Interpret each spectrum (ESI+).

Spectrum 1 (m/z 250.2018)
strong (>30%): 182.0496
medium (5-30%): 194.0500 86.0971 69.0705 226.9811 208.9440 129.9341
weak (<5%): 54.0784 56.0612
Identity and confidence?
Small ions: 86.0971 C5H12N+. RT 8.8 min.

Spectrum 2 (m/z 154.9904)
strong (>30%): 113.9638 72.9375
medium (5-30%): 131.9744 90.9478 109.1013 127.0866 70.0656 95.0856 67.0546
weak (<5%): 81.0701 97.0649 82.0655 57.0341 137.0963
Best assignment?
Likely inorganic or metal-containing ion. RT 8.3 min.

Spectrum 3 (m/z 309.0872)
strong (>30%): 309.0872 [C17H13N2O4+ (precursor)] 263.0818 [C16H11N2O2+ loss of CH2O2] 281.0924 [C16H13N2O3+ loss of CO]
weak (<5%): 291.1956 206.0839 263.0528 95.0854 81.0703 273.1856
What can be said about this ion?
Likely Flazin, O=C(O)c1cc2c([nH]c3ccccc32)c(-c2ccc(CO)o2)n1 (C17H12N2O4, [M+H]+). RT 8.2 min.
Chance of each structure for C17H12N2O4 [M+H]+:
  Flazin, O=C(O)c1cc2c([nH]c3ccccc32)c(-c2ccc(CO)o2)n1, p=0.75
  other, p=0.25

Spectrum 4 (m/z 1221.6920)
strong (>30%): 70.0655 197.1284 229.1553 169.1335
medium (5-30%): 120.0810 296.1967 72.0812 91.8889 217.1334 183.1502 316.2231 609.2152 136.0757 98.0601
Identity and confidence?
Small ions: 169.1335 C9H17N2O+, 136.0757 C8H10NO+, 120.0810 C8H10N+, 98.0601 C5H8NO+, 72.0812 C4H10N+, 70.0655 C4H8N+. RT 7.1 min.

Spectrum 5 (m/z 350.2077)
strong (>30%): 120.0809 [C8H10N+] 191.1180 [C11H15N2O+ loss of C7H13NO3]
medium (5-30%): 219.1130 [C12H15N2O2+ loss of C6H13NO2] 86.0966 [C5H12N+] 279.1706 [C15H23N2O3+ loss of C3H5NO]
weak (<5%): 132.1021 [C6H14NO2+] 70.0655
Best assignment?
Tentatively Ala-Phe-Ile, CCC(C)C(NC(=O)C(Cc1ccccc1)NC(=O)C(C)N)C(=O)O or a related isomer (C18H27N3O4, [M+H]+). RT 5.3 min.
Chance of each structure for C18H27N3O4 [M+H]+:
  Ala-Phe-Leu, CC(C)CC(NC(=O)C(Cc1ccccc1)NC(=O)C(C)N)C(=O)O, p=0.16
  Ala-Phe-Ile, CCC(C)C(NC(=O)C(Cc1ccccc1)NC(=O)C(C)N)C(=O)O, p=0.12
  other, p=0.72

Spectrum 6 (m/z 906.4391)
strong (>30%): 428.2143 70.0655 [C4H8N+] 173.1286 [C8H17N2O2+] 201.1234 [C9H17N2O3+] 226.1196
medium (5-30%): 331.1618 104.0528 [C4H10NS+] 120.0810 [C8H10N+] 101.0712 [C4H9N2O+] 216.0990 98.0603 [C5H8NO+] 126.0552 [C6H8NO2+] 217.0817 [C8H13N2O5+] 332.1664
Best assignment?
Ion C41H64N9O12S+, likely [M+H]+ of C41H63N9O12S; structure open. RT 5.3 min.
Chance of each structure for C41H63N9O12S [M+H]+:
  CSCCC(NC(=O)C(NC(=O)C(N)C(C)O)C(C)C)C(=O)NC(Cc1ccccc1)C(=O)N1CCCC1C(=O)N1CCCC1C(=O)NC(CCC(N)=O)C(=O)NC(CO)C(=O)O (in silico), p=0.17
  other, p=0.83

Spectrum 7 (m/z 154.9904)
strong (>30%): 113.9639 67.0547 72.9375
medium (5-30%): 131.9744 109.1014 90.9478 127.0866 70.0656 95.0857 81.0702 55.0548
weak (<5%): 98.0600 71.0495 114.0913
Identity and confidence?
Probably not a sample metabolite as such: iron adduct ion, FeC4H7N2O+. RT 10.1 min.

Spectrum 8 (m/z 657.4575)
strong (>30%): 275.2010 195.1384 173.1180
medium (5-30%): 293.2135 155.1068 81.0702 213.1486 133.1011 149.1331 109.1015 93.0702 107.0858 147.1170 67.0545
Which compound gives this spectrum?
Small ions: 173.1180 C9H17O3+, 155.1068 C9H15O2+, 149.1331 C11H17+, 147.1170 C11H15+, 133.1011 C10H13+, 109.1015 C8H13+, 107.0858 C8H11+, 93.0702 C7H9+, 81.0702 C6H9+, 67.0545 C5H7+. RT 8.6 min.

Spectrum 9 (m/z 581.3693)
strong (>30%): 70.0655 [C4H8N+] 169.1338 [C9H17N2O+] 215.1396 [C10H19N2O3+] 197.1288 [C10H17N2O2+]
medium (5-30%): 86.0965 [C5H12N+] 127.0868 [C6H11N2O+] 155.0817 [C7H11N2O2+] 72.0812 [C4H10N+] 129.1022 [C6H13N2O+] 272.1610 [C12H22N3O4+] 310.2123 [C16H28N3O3+] 120.0812 [C8H10N+] 385.2460 [C18H33N4O5+ loss of C10H16N2O2]
weak (<5%): 254.1500 [C12H20N3O3+]
Which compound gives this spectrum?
Tentatively CC(C)CC(NC(=O)C(NC(=O)C1CCCN1)C(C)C)C(=O)NCC(=O)N1CCCC1C(=O)NC(C(=O)O)C(C)C or a related isomer (C28H48N6O7, [M+H]+). Likely class: Polypeptides. RT 5.4 min.
Chance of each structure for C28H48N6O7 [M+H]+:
  CC(C)CC(NC(=O)C(NC(=O)C1CCCN1)C(C)C)C(=O)NCC(=O)N1CCCC1C(=O)NC(C(=O)O)C(C)C, p=0.42
  other, p=0.58

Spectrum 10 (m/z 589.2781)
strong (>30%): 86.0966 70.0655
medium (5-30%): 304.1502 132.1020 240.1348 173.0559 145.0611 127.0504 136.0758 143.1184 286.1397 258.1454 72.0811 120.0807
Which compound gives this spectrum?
Small ions: 173.0559 C6H9N2O4+, 145.0611 C5H9N2O3+, 143.1184 C7H15N2O+, 136.0758 C8H10NO+, 132.1020 C6H14NO2+, 127.0504 C5H7N2O2+, 120.0807 C8H10N+, 86.0966 C5H12N+, 72.0811 C4H10N+, 70.0655 C4H8N+. RT 5.7 min.

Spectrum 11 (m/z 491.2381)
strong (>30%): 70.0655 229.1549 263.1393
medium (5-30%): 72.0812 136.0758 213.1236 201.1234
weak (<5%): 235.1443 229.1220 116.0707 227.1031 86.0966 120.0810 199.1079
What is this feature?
Small ions: 136.0758 C8H10NO+, 72.0812 C4H10N+, 70.0655 C4H8N+. Ranked ion formulas (unconfirmed): C25H35N2O8+ 0.09. RT 5.0 min.

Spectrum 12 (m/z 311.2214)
strong (>30%): 295.2272 277.2166 141.1275 [C9H17O+ loss of C9H14O3] 214.0321 67.0547 [C5H7+] 109.1014 [C8H13+]
medium (5-30%): 81.0701 [C6H9+] 189.1121 [C9H17O4+ loss of C9H14] 125.0962 [C8H13O+ loss of C10H18O3] 169.1224 [C10H17O2+ loss of C8H14O2] 97.1014 [C7H13+] 107.0857 [C8H11+] 71.0859 [C5H11+] 135.1169 [C10H15+ loss of C8H16O4]
What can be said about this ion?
Ion formula C18H31O4+; adduct and structure open. RT 9.9 min.

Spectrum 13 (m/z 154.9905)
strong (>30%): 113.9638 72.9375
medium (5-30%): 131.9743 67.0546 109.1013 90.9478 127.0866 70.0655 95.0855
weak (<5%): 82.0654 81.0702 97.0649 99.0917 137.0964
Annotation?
Probably not a sample metabolite as such: iron adduct ion, FeC4H7N2O+. RT 9.4 min.

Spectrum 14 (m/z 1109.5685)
strong (>30%): 70.0655 [C4H8N+] 227.1024 [C10H15N2O4+] 120.0808 [C8H10N+] 217.1339 [C13H17N2O+] 199.1079 [C9H15N2O3+]
medium (5-30%): 219.1492 [C13H19N2O+] 326.1721 247.1441 [C14H19N2O2+] 245.1285 [C14H17N2O2+] 169.0970 [C8H13N2O2+] 141.1020 [C7H13N2O+] 72.0808 [C4H10N+] 773.7459 953.5557
Identity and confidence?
Ion C57H77N10O13+, likely [M+H]+ of C57H76N10O13; structure open. Likely class: Polypeptides. RT 7.5 min.
Chance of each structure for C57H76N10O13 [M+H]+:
  CC(NC(=O)C(NC(=O)C(N)Cc1ccccc1)C(C)C)C(=O)N1CCCC1C(=O)NC(Cc1ccccc1)C(=O)N1CCCC1C(=O)NC(CCC(=O)O)C(=O)NC(C(=O)NC(Cc1ccccc1)C(=O)NCC(=O)O)C(C)C, p=0.22
  other, p=0.78

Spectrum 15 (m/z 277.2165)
strong (>30%): 277.2166 [C18H29O2+ (precursor)] 259.1732 93.0699 [C7H9+ loss of C11H20O2]
medium (5-30%): 95.0857 [C7H11+ loss of C11H18O2] 135.1169 [C10H15+ loss of C8H14O2] 121.1012 [C9H13+ loss of C9H16O2] 107.0857 [C8H11+ loss of C10H18O2] 81.0702 [C6H9+ loss of C12H20O2] 79.0545 [C6H7+ loss of C12H22O2] 149.1328 [C11H17+ loss of C7H12O2] 109.1018 [C8H13+ loss of C10H16O2] 67.0546 [C5H7+] 259.2060 [C18H27O+ loss of H2O] 119.0857 [C9H11+ loss of C9H18O2]
Best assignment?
Ion formula C18H29O2+; adduct and structure open. Likely class: Fatty Acyls. RT 9.7 min.

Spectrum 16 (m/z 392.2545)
strong (>30%): 120.0809 [C8H10N+] 86.0966 [C5H12N+] 233.1651 [C14H21N2O+ loss of C7H13NO3]
medium (5-30%): 261.1601 [C15H21N2O2+ loss of C6H13NO2] 199.1806 [C11H23N2O+ loss of C10H11NO3] 245.1861 [C12H25N2O3+ loss of C9H9NO]
weak (<5%): 227.1757 [C12H23N2O2+ loss of C9H11NO2] 132.1019 279.1699
Annotation?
Tentatively Leu-Ile-Phe, CCC(C)C(NC(=O)C(N)CC(C)C)C(=O)NC(Cc1ccccc1)C(=O)O or a related isomer (C21H33N3O4, [M+H]+). Likely class: Polypeptides. RT 6.2 min.
Chance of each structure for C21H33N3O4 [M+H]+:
  Leu-Leu-Phe, CC(C)CC(N)C(=O)NC(CC(C)C)C(=O)NC(Cc1ccccc1)C(=O)O, p=0.14
  Ile-Leu-Phe, CCC(C)C(N)C(=O)NC(CC(C)C)C(=O)NC(Cc1ccccc1)C(=O)O, p=0.05
  Ile-Ile-Phe, CCC(C)C(N)C(=O)NC(C(=O)NC(Cc1ccccc1)C(=O)O)C(C)CC, p=0.04
  Leu-Ile-Phe, CCC(C)C(NC(=O)C(N)CC(C)C)C(=O)NC(Cc1ccccc1)C(=O)O, p=0.03
  other, p=0.74

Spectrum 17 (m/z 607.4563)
strong (>30%): 277.2166 [C18H29O2+] 295.2271 [C18H31O3+] 81.0701 [C6H9+] 151.1120 [C10H15O+]
medium (5-30%): 71.0859 [C5H11+] 95.0856 [C7H11+] 67.0546 [C5H7+] 161.1325 [C12H17+] 107.0856 [C8H11+] 93.0700 [C7H9+] 99.0805 [C6H11O+] 133.1015 [C10H13+] 121.1011 [C9H13+] 149.1328 [C11H17+]
Identity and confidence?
Ion formula probably C36H63O7+. Another ion of the same compound would help confirm this. RT 9.1 min.

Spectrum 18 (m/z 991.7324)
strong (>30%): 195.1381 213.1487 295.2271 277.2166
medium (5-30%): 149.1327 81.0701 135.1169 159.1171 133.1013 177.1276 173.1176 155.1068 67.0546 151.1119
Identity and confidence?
Small ions: 173.1176 C9H17O3+, 159.1171 C12H15+, 155.1068 C9H15O2+, 151.1119 C10H15O+, 149.1327 C11H17+, 135.1169 C10H15+, 133.1013 C10H13+, 81.0701 C6H9+, 67.0546 C5H7+. RT 9.1 min.

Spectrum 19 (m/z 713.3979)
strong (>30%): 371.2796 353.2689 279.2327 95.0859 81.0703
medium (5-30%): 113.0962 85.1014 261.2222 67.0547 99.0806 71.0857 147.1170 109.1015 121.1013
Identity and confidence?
Small ions: 147.1170 C11H15+, 121.1013 C9H13+, 113.0962 C7H13O+, 109.1015 C8H13+, 99.0806 C6H11O+, 95.0859 C7H11+, 85.1014 C6H13+, 81.0703 C6H9+, 71.0857 C5H11+, 67.0547 C5H7+. Ranked ion formulas (unconfirmed): C33H61O16+ 0.45. RT 8.9 min.

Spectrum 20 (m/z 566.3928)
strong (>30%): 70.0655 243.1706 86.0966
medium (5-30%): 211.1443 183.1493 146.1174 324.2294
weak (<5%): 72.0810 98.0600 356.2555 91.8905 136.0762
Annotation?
Small ions: 146.1174 C7H16NO2+, 86.0966 C5H12N+, 70.0655 C4H8N+. Ranked ion formulas (unconfirmed): C32H53N3NaO4+ 0.10. RT 7.2 min.

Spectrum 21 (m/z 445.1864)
strong (>30%): 119.0856 [C9H11+]
medium (5-30%): 149.0599 [C9H9O2+] 69.0339 [C4H5O+] 135.0805 [C9H11O+] 133.0649 [C9H9O+] 147.0653 [C6H11O4+]
weak (<5%): 165.0548 [C9H9O3+] 129.0547 [C6H9O3+] 131.0493 83.0494 107.0856 111.0441 85.0286 147.0448
Which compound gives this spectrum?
Ion C24H29O8+, likely [M+H]+ of C24H28O8; structure open. RT 9.6 min.

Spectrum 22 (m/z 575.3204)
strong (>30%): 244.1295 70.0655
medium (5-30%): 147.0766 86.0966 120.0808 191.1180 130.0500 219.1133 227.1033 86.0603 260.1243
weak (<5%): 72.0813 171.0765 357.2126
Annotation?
Small ions: 147.0766 C5H11N2O3+, 130.0500 C5H8NO3+, 120.0808 C8H10N+, 86.0966 C5H12N+, 86.0603 C4H8NO+, 70.0655 C4H8N+. RT 5.4 min.

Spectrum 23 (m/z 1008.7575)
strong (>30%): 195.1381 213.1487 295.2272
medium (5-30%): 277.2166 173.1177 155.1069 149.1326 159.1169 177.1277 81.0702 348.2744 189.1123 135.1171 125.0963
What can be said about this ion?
Small ions: 173.1177 C9H17O3+, 159.1169 C12H15+, 155.1069 C9H15O2+, 149.1326 C11H17+, 135.1171 C10H15+, 125.0963 C8H13O+, 81.0702 C6H9+. RT 9.1 min.

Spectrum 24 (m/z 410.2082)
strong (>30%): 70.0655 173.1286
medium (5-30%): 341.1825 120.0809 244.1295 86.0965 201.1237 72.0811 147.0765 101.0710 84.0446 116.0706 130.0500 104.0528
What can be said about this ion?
Ranked ion formulas (unconfirmed): C23H28N3O4+ 0.67. Top candidate: [M+H]+ of C23H27N3O4. If C23H28N3O4+: fragment formulas: 244.1295 C10H18N3O4+, 201.1237 C9H17N2O3+, 173.1286 C8H17N2O2+, 147.0765 C5H11N2O3+, 130.0500 C5H8NO3+, 120.0809 C8H10N+, 116.0706 C5H10NO2+, 101.0710 C4H9N2O+, 86.0965 C5H12N+, 84.0446 C4H6NO+, 72.0811 C4H10N+, 70.0655 C4H8N+. RT 5.7 min.

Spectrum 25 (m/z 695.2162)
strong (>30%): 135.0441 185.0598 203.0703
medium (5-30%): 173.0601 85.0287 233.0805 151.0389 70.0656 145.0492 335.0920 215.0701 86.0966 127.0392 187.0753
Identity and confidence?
Small ions: 127.0392 C6H7O3+, 86.0966 C5H12N+, 85.0287 C4H5O2+, 70.0656 C4H8N+. Ranked ion formulas (unconfirmed): C27H39N2O19+ 0.17. RT 6.9 min.

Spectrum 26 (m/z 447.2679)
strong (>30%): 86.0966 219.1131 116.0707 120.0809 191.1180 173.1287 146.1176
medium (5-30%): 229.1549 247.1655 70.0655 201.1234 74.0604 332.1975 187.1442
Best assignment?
Small ions: 173.1287 C8H17N2O2+, 146.1176 C7H16NO2+, 120.0809 C8H10N+, 116.0707 C5H10NO2+, 86.0966 C5H12N+, 74.0604 C3H8NO+, 70.0655 C4H8N+. RT 6.0 min.

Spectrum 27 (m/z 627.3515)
strong (>30%): 70.0655 [C4H8N+] 229.1550 [C11H21N2O3+] 155.0817 [C7H11N2O2+]
medium (5-30%): 383.2295 [C18H31N4O5+] 217.1339 [C13H17N2O+] 127.0867 [C6H11N2O+] 183.1496 [C10H19N2O+] 86.0966 [C5H12N+] 120.0809 [C8H10N+] 286.1763 [C13H24N3O4+] 245.1290 [C14H17N2O2+] 337.2238 116.0708 [C5H10NO2+] 303.0489
Identity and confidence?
[M+H]+ of C32H46N6O7; probably Isoleucine, L-prolyl-phenylalanyl-prolylglycyl-prolyl-, CCC(C)C(NC(=O)C1CCCN1C(=O)CNC(=O)C1CCCN1C(=O)C(Cc1ccccc1)NC(=O)C1CCCN1)C(=O)O or a near isomer. Likely class: Polypeptides. RT 5.9 min.
Chance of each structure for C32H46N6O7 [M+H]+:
  Isoleucine, L-prolyl-phenylalanyl-prolylglycyl-prolyl-, CCC(C)C(NC(=O)C1CCCN1C(=O)CNC(=O)C1CCCN1C(=O)C(Cc1ccccc1)NC(=O)C1CCCN1)C(=O)O, p=0.74
  other, p=0.26

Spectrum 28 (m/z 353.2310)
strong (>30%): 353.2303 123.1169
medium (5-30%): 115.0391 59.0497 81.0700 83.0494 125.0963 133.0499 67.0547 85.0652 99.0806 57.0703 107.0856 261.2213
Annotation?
Small ions: 133.0499 C5H9O4+, 125.0963 C8H13O+, 123.1169 C9H15+, 115.0391 C5H7O3+, 107.0856 C8H11+, 99.0806 C6H11O+, 85.0652 C5H9O+, 83.0494 C5H7O+, 81.0700 C6H9+, 67.0547 C5H7+, 59.0497 C3H7O+, 57.0703 C4H9+. Ranked ion formulas (unconfirmed): C18H34NaO5+ 0.17. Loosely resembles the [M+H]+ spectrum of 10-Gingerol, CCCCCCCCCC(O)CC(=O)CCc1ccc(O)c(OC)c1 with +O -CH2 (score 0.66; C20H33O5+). RT 9.9 min.

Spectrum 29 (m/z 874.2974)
strong (>30%): 85.0286 [C4H5O2+] 145.0497 [C6H9O4+] 135.0441 [C8H7O2+] 127.0391 [C6H7O3+]
medium (5-30%): 185.0599 [C12H9O2+] 97.0285 [C5H5O2+] 233.0812 [C13H13O4+] 203.0704 [C12H11O3+] 173.0599 [C11H9O2+] 163.0603 [C6H11O5+] 325.1134 [C12H21O10+] 69.0339 [C4H5O+] 353.1027 [C20H17O6+] 109.0285 [C6H5O2+]
What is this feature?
Tentatively OCC1OC(OCC2OC(Oc3cc4c(cc3C3OCC5C(c6ccc7c(c6)OCO7)OCC35)OCO4)C(OC3OC(CO)C(O)C(O)C3O)C(O)C2O)C(O)C(O)C1O or a related isomer (C38H48O22, [M+NH4]+). RT 6.9 min.
Chance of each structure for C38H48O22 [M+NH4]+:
  OCC1OC(OCC2OC(Oc3cc4c(cc3C3OCC5C(c6ccc7c(c6)OCO7)OCC35)OCO4)C(OC3OC(CO)C(O)C(O)C3O)C(O)C2O)C(O)C(O)C1O, p=0.24
  OCC1OC(OCC2OC(Oc3cc4c(cc3C3OCC5C(c6ccc7c(c6)OCO7)OCC35)OCO4)C(O)C(OC3OC(CO)C(O)C(O)C3O)C2O)C(O)C(O)C1O, p=0.12
  OCC1OC(OCC2OC(OCC3OC(Oc4cc5c(cc4C4OCC6C(c7ccc8c(c7)OCO8)OCC46)OCO5)C(O)C(O)C3O)C(O)C(O)C2O)C(O)C(O)C1O, p=0.11
  OCC1OC(OCC2OC(Oc3cc(C4OCC5C(c6ccc7c(c6)OCO7)OCC45)cc4c3OCO4)C(OC3OC(CO)C(O)C(O)C3O)C(O)C2O)C(O)C(O)C1O, p=0.05
  other, p=0.48

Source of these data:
Organism or sample type: Bacteroides thetaiotaomicron
MS platform: Q Exactive
Study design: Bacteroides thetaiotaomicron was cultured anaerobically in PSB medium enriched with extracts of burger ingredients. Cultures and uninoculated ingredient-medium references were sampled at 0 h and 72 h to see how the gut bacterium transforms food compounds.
Time: 0 h
Treatment: Burger extract
Extract: C18 SPE, methanol-water (1:1)
Strain: VPI-5482
Method: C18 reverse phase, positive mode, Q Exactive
Medium: PSB
Title: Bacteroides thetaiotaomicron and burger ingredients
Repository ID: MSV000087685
